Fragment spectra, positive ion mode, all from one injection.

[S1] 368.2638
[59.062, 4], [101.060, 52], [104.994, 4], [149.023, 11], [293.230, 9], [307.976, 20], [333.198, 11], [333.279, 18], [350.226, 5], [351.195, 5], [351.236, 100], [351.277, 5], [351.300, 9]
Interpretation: Ranked ion formulas (unconfirmed): C17H38NO7+ (score 0.49, explains 39%). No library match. Observed at 950 s.

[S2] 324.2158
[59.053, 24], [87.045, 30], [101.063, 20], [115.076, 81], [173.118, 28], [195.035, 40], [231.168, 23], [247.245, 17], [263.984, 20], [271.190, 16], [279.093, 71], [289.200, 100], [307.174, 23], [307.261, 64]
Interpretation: Small ions: 87.045 C4H7O2+. No formula scored well. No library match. Observed at 942 s.

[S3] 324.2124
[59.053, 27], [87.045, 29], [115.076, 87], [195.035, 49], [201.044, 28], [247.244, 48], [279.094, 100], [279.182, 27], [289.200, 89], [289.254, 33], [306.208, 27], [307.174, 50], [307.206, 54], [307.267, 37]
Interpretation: Small ions: 87.045 C4H7O2+. No formula scored well. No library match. Observed at 952 s.

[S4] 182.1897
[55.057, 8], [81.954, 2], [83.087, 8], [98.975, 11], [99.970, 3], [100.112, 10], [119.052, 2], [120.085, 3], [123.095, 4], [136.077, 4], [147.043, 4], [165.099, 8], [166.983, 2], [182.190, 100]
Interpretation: Ion formula C12H24N+; adduct and structure open. Observed at 1096 s.

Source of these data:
Source: Homo sapiens
This injection: clinical group: no significant arthralgia, stayed on therapy; method: positive mode; treatment: aromatase inhibitor therapy; time: 3 months; material: serum
Title: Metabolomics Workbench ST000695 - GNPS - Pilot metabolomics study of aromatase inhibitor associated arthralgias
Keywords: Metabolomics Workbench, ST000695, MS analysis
